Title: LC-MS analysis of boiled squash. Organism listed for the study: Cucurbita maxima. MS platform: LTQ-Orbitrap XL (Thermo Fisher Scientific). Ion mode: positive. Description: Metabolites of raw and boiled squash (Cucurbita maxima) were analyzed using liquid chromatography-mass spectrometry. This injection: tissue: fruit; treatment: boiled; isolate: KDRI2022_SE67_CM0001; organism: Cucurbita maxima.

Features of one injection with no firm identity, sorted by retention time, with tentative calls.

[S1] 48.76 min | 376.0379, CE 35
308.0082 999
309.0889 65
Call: The ion is C15H17Cl3N3O2+. A better scan would help confirm this. Much of the strong signal is not assigned to this ion.

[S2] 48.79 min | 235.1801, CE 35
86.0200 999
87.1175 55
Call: Ion formula probably C14H23N2O+. Much of the strong signal is not assigned to this ion.

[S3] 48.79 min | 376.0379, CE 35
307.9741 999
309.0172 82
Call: [M+H]+ of C15H16Cl3N3O2; best candidate, uncertain: Prochloraz, CCCN(CCOc1c(Cl)cc(Cl)cc1Cl)C(=O)n1ccnc1. Likely class: Phenol ethers. A better scan would help confirm this.
Annotated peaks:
- 307.9741 C10H9Cl3N3O2+ (C5H8 lost)
Chance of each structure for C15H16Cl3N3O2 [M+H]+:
- Prochloraz, CCCN(CCOc1c(Cl)cc(Cl)cc1Cl)C(=O)n1ccnc1 68%
- something else 32%

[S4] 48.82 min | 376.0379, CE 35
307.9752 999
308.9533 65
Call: [M+H]+ of C15H16Cl3N3O2; best candidate, uncertain: Prochloraz, CCCN(CCOc1c(Cl)cc(Cl)cc1Cl)C(=O)n1ccnc1. Likely class: Phenol ethers. A better scan would help confirm this.
Annotated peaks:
- 307.9752 C10H9Cl3N3O2+ (C5H8 lost)
Chance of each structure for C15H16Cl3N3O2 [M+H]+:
- Prochloraz, CCCN(CCOc1c(Cl)cc(Cl)cc1Cl)C(=O)n1ccnc1 69%
- something else 31%

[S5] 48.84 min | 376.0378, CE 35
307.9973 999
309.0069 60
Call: The ion is C15H17Cl3N3O2+. A better scan would help confirm this. Much of the strong signal is not assigned to this ion.

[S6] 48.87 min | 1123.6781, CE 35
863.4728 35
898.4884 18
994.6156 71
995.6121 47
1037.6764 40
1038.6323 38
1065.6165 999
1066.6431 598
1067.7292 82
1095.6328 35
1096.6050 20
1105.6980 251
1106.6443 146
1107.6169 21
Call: Ion C60H92N8NaO11+, likely [M+Na]+ of C60H92N8O11; structure open. A better scan would help confirm this.
Annotated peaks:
- 1106.6443 C60H89N7NaO11+ (NH3 lost)
- 1066.6431 C59H89N5NaO11+ (CH3N3 lost)
- 1065.6165 C58H86N6NaO11+ (C2H6N2 lost)
- 1037.6764 C57H90N8NaO8+ (C3H2O3 lost)
Chance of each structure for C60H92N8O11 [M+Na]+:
- Aureobasidin A, CCC(C)C1NC(=O)C2CCCN2C(=O)C(Cc2ccccc2)N(C)C(=O)C(Cc2ccccc2)NC(=O)C(C(C)C)N(C)C(=O)C(C(C)CC)OC(=O)C(C(C)(C)O)N(C)C(=O)C(CC(C)C)NC(=O)C(C(C)C)N(C)C1=O 29%
- something else 71%

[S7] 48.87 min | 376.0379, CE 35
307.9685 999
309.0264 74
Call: [M+H]+ of C15H16Cl3N3O2; best candidate, uncertain: Prochloraz, CCCN(CCOc1c(Cl)cc(Cl)cc1Cl)C(=O)n1ccnc1. Likely class: Phenol ethers. A better scan would help confirm this.
Chance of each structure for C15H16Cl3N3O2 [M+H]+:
- Prochloraz, CCCN(CCOc1c(Cl)cc(Cl)cc1Cl)C(=O)n1ccnc1 69%
- something else 31%

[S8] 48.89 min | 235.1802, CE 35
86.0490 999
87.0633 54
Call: Ion formula probably C14H23N2O+.
